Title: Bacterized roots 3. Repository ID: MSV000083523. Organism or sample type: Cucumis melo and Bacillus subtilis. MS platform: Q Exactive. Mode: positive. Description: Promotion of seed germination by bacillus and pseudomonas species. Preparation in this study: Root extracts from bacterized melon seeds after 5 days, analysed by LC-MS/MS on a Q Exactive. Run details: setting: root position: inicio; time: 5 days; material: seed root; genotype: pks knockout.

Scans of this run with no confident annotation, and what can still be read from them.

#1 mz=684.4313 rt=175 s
- 93.070 (11) <C7H9+>,
- 95.085 (13) <C7H11+>,
- 107.085 (10) <C8H11+>,
- 113.096 (13) <C7H13O+>,
- 119.085 (12) <C9H11+>,
- 121.101 (9) <C9H13+>,
- 131.085 (11) <C10H11+>,
- 133.101 (8) <C10H13+>,
- 135.116 (9) <C10H15+>,
- 141.091 (31) <C8H13O2+>,
- 145.101 (10) <C11H13+>,
- 147.117 (22) <C11H15+>,
- 149.096 (9) <C10H13O+>,
- 159.116 (8) <C12H15+>,
- 161.133 (8) <C12H17+>,
- 167.106 (11) <C10H15O2+>,
- 173.132 (32) <C13H17+>,
- 175.148 (30) <C13H19+>,
- 189.163 (11) <C14H21+>,
- 285.221 (9) <C20H29O+>,
- 309.220 (24) <C22H29O+>,
- 317.213 (11) <C23H27N+•>,
- 327.233 (11) <C22H31O2+>,
- 423.324 (10),
- 433.309 (29),
- 451.320 (57),
- 469.329 (100),
- 487.341 (21) <C30H47O5+>
Interpretation: Ion C36H62NO11+, likely [M+NH4]+ of C36H58O11; structure open.

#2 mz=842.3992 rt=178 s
- 97.065 (15) <C6H9O+>,
- 107.085 (10) <C8H11+>,
- 109.101 (11) <C8H13+>,
- 111.080 (100) <C7H11O+>,
- 123.080 (26) <C8H11O+>,
- 135.080 (17) <C9H11O+>,
- 137.096 (14) <C9H13O+>,
- 139.075 (34) <C8H11O2+>,
- 145.101 (13) <C11H13+>,
- 159.117 (16) <C12H15+>,
- 165.091 (28) <C10H13O2+>,
- 171.117 (12) <C13H15+>,
- 174.058 (25) <C7H12NO2S+>,
- 175.112 (13) <C12H15O+>,
- 183.117 (16) <C14H15+>,
- 187.111 (15) <C13H15O+>,
- 189.127 (22) <C13H17O+>,
- 283.169 (14) <C19H23O2+>,
- 315.194 (14) <C20H27O3+>,
- 323.199 (15) <C22H27O2+>,
- 341.212 (13) <C22H29O3+>,
- 369.205 (32) <C23H29O4+>,
- 387.216 (25) <C23H31O5+>,
- 463.284 (10) <C30H39O4+>,
- 481.294 (49) <C30H41O5+>,
- 499.305 (81) <C30H43O6+>,
- 602.311 (16),
- 661.360 (14)
Interpretation: Ion formula probably C41H64NO15S+.

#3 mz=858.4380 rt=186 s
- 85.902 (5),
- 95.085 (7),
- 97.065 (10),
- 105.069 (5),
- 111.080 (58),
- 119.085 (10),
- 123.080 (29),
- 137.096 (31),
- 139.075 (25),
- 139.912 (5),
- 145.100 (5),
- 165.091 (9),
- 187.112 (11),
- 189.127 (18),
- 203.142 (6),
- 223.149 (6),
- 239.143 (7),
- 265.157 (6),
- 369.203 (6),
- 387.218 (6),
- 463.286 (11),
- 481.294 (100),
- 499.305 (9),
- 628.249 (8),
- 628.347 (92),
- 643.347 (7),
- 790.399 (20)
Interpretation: By mass alone: 137.096 C9H13O+, 123.080 C8H11O+, 119.085 C9H11+, 95.085 C7H11+. No confident formula. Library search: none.

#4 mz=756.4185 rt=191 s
- 95.086 (5) <C7H11+>,
- 97.065 (4) <C6H9O+>,
- 109.101 (7) <C8H13+>,
- 111.080 (32) <C7H11O+>,
- 123.080 (6) <C8H11O+>,
- 135.080 (3),
- 137.096 (3),
- 139.075 (12) <C8H11O2+>,
- 145.101 (3),
- 159.117 (4) <C12H15+>,
- 165.091 (9) <C10H13O2+>,
- 171.116 (5) <C13H15+>,
- 173.132 (4) <C13H17+>,
- 183.117 (7) <C14H15+>,
- 184.073 (15) <C9H12O4+•>,
- 189.163 (3),
- 283.169 (7) <C19H23O2+>,
- 297.183 (4) <C20H25O2+>,
- 315.195 (6) <C20H27O3+>,
- 323.201 (4) <C22H27O2+>,
- 341.210 (7) <C22H29O3+>,
- 369.205 (14) <C23H29O4+>,
- 387.215 (16) <C23H31O5+>,
- 405.228 (5) <C23H33O6+>,
- 437.338 (10),
- 455.351 (15) <C30H47O3+>,
- 481.295 (19),
- 499.304 (100) <C30H43O6+>
Interpretation: Ion C38H62NO14+, likely [M+NH4]+ of C38H58O14; structure open. Likely class: Steroids and steroid derivatives.
Structure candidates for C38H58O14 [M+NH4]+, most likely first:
- CC(=O)OC(C)(C)C=CC(=O)C(C)(O)C1C(O)CC2(C)C3C(O)C=C4C(CC(OC5OC(CO)C(O)C(O)C5O)C(O)C4(C)C)C3(C)C(=O)CC12C (in silico): 0.10
- not listed: 0.90

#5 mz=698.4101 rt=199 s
- 95.085 (9) <C7H11+>,
- 105.070 (15) <C8H9+>,
- 107.086 (15) <C8H11+>,
- 121.101 (9) <C9H13+>,
- 135.080 (12) <C9H11O+>,
- 141.091 (28) <C8H13O2+>,
- 145.101 (20) <C11H13+>,
- 147.117 (52) <C11H15+>,
- 149.096 (13) <C10H13O+>,
- 159.102 (6) <C8H15O3+>,
- 159.116 (13) <C12H15+>,
- 167.107 (10) <C10H15O2+>,
- 171.117 (16) <C13H15+>,
- 175.112 (13) <C12H15O+>,
- 187.111 (11) <C13H15O+>,
- 189.127 (56) <C13H17O+>,
- 197.132 (8) <C15H17+>,
- 263.179 (16) <C20H23+>,
- 281.189 (10) <C20H25O+>,
- 305.189 (15) <C22H25O+>,
- 323.201 (13) <C22H27O2+>,
- 397.237 (19),
- 405.278 (21),
- 423.289 (21),
- 447.289 (21),
- 465.298 (64),
- 483.310 (100),
- 501.320 (38) <C30H45O6+>
Interpretation: Ion formula C36H60NO12+; adduct and structure open.

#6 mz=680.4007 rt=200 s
- 95.085 (43) <C7H11+>,
- 105.070 (25) <C8H9+>,
- 107.085 (55) <C8H11+>,
- 123.080 (34) <C8H11O+>,
- 133.100 (16),
- 135.081 (44) <C9H11O+>,
- 145.101 (42) <C11H13+>,
- 147.116 (71) <C11H15+>,
- 149.096 (98) <C10H13O+>,
- 157.101 (27) <C12H13+>,
- 159.117 (28) <C12H15+>,
- 161.132 (27) <C12H17+>,
- 163.112 (26) <C11H15O+>,
- 171.116 (27) <C13H15+>,
- 175.112 (42) <C12H15O+>,
- 187.111 (41) <C13H15O+>,
- 189.127 (100) <C13H17O+>,
- 241.159 (32) <C17H21O+>,
- 263.179 (21) <C20H23+>,
- 281.190 (30) <C20H25O+>,
- 341.211 (25) <C22H29O3+>,
- 387.218 (46) <C23H31O5+>,
- 405.227 (26) <C23H33O6+>,
- 405.281 (22),
- 423.287 (13) <C28H39O3+>,
- 447.288 (53),
- 465.297 (49),
- 483.311 (33) <C30H43O5+>
Interpretation: Ion C36H58NO11+, likely [M+NH4]+ of C36H54O11; structure open. Likely class: Steroids and steroid derivatives.

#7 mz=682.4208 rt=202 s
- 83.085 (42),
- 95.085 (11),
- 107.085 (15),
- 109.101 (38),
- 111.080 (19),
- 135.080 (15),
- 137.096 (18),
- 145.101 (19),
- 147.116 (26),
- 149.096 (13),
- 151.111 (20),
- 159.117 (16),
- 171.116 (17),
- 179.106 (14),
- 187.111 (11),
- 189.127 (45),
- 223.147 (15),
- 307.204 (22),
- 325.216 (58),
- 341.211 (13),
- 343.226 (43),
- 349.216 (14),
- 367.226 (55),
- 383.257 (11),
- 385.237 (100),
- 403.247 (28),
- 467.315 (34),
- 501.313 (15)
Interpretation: By mass alone: 171.116 C13H15+, 159.117 C12H15+, 149.096 C10H13O+, 147.116 C11H15+, 145.101 C11H13+, 109.101 C8H13+, 107.085 C8H11+, 95.085 C7H11+, 83.085 C6H11+. No confident formula. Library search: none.

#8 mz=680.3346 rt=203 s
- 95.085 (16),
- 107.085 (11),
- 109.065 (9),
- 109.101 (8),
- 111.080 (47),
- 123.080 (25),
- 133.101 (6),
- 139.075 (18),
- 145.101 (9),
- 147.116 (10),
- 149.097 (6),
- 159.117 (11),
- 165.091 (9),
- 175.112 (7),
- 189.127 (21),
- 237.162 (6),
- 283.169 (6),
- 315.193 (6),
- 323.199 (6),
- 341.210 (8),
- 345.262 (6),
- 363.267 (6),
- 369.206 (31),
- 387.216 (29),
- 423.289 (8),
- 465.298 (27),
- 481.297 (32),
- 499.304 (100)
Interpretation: By mass alone: 159.117 C12H15+, 149.097 C10H13O+, 147.116 C11H15+, 145.101 C11H13+, 133.101 C10H13+, 109.101 C8H13+, 109.065 C7H9O+, 107.085 C8H11+, 95.085 C7H11+. No confident formula. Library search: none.

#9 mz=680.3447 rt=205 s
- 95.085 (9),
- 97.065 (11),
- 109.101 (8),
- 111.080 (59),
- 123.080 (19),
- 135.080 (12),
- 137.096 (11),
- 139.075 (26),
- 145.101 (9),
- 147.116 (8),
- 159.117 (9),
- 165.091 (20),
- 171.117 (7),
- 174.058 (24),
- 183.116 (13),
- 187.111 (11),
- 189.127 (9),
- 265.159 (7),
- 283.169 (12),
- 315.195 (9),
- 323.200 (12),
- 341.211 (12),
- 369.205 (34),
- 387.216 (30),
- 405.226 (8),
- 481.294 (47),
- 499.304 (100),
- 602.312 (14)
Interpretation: By mass alone: 171.117 C13H15+, 159.117 C12H15+, 147.116 C11H15+, 145.101 C11H13+, 123.080 C8H11O+, 109.101 C8H13+, 97.065 C6H9O+, 95.085 C7H11+. Tentative formulas, best first: C38H50NO10+ (score 0.12, explains 95%). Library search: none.

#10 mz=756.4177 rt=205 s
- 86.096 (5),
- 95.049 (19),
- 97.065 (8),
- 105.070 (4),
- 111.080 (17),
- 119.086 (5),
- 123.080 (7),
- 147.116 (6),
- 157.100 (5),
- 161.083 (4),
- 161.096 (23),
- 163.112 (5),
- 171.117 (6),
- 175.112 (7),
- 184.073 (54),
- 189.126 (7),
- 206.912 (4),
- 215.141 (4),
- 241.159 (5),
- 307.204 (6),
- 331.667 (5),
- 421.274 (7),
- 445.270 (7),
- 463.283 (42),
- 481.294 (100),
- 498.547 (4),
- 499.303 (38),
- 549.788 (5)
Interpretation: By mass alone: 171.117 C13H15+, 163.112 C11H15O+, 147.116 C11H15+, 119.086 C9H11+, 111.080 C7H11O+, 97.065 C6H9O+. No confident formula. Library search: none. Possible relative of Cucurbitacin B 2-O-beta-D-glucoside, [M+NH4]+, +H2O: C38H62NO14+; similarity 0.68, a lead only.

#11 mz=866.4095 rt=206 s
- 95.086 (8) <C7H11+>,
- 97.065 (14) <C6H9O+>,
- 109.101 (9) <C8H13+>,
- 111.080 (66) <C7H11O+>,
- 123.080 (21) <C8H11O+>,
- 135.080 (15) <C9H11O+>,
- 137.095 (14) <C9H13O+>,
- 139.075 (29) <C8H11O2+>,
- 145.061 (30) <C5H9N2O3+>,
- 159.116 (11) <C12H15+>,
- 162.022 (12) <C5H8NO3S+>,
- 165.091 (21) <C10H13O2+>,
- 177.033 (14),
- 179.048 (12) <C5H11N2O3S+>,
- 183.116 (12) <C14H15+>,
- 187.111 (17) <C13H15O+>,
- 281.191 (13) <C20H25O+>,
- 283.168 (13),
- 297.183 (9),
- 315.195 (13) <C20H27O3+>,
- 323.200 (14),
- 341.211 (12),
- 369.206 (33),
- 387.215 (28),
- 405.228 (11),
- 481.294 (69),
- 499.304 (100),
- 788.378 (9) <C40H58N3O11S+>
Interpretation: Ion formula probably C42H64N3O14S+.
Structure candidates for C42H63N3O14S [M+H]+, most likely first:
- CC(=O)OC(C)(C)C(CC(=O)C(C)(O)C1C(O)CC2(C)C3CC=C4C(CC(O)C(=O)C4(C)C)C3(C)C(=O)CC12C)SCC(NC(=O)CCC(N)C(=O)O)C(=O)NCC(=O)O (in silico): 0.15
- not listed: 0.85

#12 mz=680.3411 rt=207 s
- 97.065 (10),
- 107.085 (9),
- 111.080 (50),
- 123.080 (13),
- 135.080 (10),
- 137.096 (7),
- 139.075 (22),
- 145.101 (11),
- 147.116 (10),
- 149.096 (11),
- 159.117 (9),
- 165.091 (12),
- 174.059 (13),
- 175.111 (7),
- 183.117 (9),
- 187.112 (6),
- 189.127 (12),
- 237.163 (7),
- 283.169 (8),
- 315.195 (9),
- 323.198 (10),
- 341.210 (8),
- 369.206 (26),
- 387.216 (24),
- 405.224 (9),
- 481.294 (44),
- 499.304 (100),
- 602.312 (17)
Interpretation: By mass alone: 159.117 C12H15+, 147.116 C11H15+, 145.101 C11H13+, 137.096 C9H13O+, 107.085 C8H11+, 97.065 C6H9O+. No confident formula. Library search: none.

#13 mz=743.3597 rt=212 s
- 166.805 (3),
- 238.022 (3),
- 258.294 (3),
- 265.798 (3),
- 281.088 (3),
- 351.142 (15),
- 531.574 (3),
- 564.514 (3),
- 683.338 (100) <C36H52NaO11+>,
- 743.361 (38) <C38H56NaO13+ (precursor)>
Interpretation: [M+Na]+ of C38H56O13; probably Cucurbitacin B 2-O-beta-D-glucoside, CC(=O)OC(C)(C)C=CC(=O)C(C)(O)C1C(O)CC2(C)C3CC=C4C(CC(OC5OC(CO)C(O)C(O)C5O)C(=O)C4(C)C)C3(C)C(=O)CC12C or a near isomer.
Structure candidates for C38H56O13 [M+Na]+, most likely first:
- Cucurbitacin B 2-O-beta-D-glucoside, CC(=O)OC(C)(C)C=CC(=O)C(C)(O)C1C(O)CC2(C)C3CC=C4C(CC(OC5OC(CO)C(O)C(O)C5O)C(=O)C4(C)C)C3(C)C(=O)CC12C: 0.24
- CC(=O)OC(C)(C)C=CC(=O)C(C)(O)C1C(OC2OC(CO)C(O)C(O)C2O)CC2(C)C3CC=C4C(CC(O)C(=O)C4(C)C)C3(C)C(=O)CC12C: 0.06
- not listed: 0.70

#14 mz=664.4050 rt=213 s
- 81.070 (15) <C6H9+>,
- 83.049 (5) <C5H7O+>,
- 85.028 (5) <C4H5O2+>,
- 93.070 (5) <C7H9+>,
- 95.049 (7) <C6H7O+>,
- 105.070 (7) <C8H9+>,
- 107.085 (6) <C8H11+>,
- 109.065 (35) <C7H9O+>,
- 109.101 (100) <C8H13+>,
- 119.085 (5) <C9H11+>,
- 121.101 (5) <C9H13+>,
- 123.117 (34) <C9H15+>,
- 133.101 (11) <C10H13+>,
- 135.117 (5) <C10H15+>,
- 145.101 (4) <C11H13+>,
- 147.116 (43) <C11H15+>,
- 149.096 (6) <C10H13O+>,
- 151.112 (74) <C10H15O+>,
- 157.101 (5) <C12H13+>,
- 159.117 (6) <C12H15+>,
- 161.132 (12) <C12H17+>,
- 165.127 (5) <C11H17O+>,
- 189.127 (44) <C13H17O+>,
- 241.158 (6) <C17H21O+>,
- 255.174 (5) <C18H23O+>,
- 431.294 (5),
- 449.306 (21),
- 467.314 (44) <C30H43O4+>
Interpretation: Ion C36H58NO10+, likely [M+NH4]+ of C36H54O10; structure open.

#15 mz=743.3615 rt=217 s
- 86.883 (2),
- 351.142 (28),
- 683.340 (100) <C36H52NaO11+>,
- 743.362 (54) <C38H56NaO13+ (precursor)>
Interpretation: [M+Na]+ of C38H56O13; probably Cucurbitacin B 2-O-beta-D-glucoside, CC(=O)OC(C)(C)C=CC(=O)C(C)(O)C1C(O)CC2(C)C3CC=C4C(CC(OC5OC(CO)C(O)C(O)C5O)C(=O)C4(C)C)C3(C)C(=O)CC12C or a near isomer. Likely class: Steroids and steroid derivatives.
Structure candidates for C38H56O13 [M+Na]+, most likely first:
- Cucurbitacin B 2-O-beta-D-glucoside, CC(=O)OC(C)(C)C=CC(=O)C(C)(O)C1C(O)CC2(C)C3CC=C4C(CC(OC5OC(CO)C(O)C(O)C5O)C(=O)C4(C)C)C3(C)C(=O)CC12C: 0.39
- CC(=O)OC(C)(C)C=CC(=O)C(C)(O)C1C(O)CC2(C)C3CC=C4C(CC5OC6OC(CO)C(O)C(O)C6OC5(O)C4(C)C)C3(C)C(=O)CC12C: 0.06
- CC(=O)OC(C)(C)CCC(=O)C(C)(O)C1C(OC2OC(CO)C(O)C(O)C2O)CC2(C)C3CC=C4C(C=C(O)C(=O)C4(C)C)C3(C)C(=O)CC12C: 0.03
- not listed: 0.52
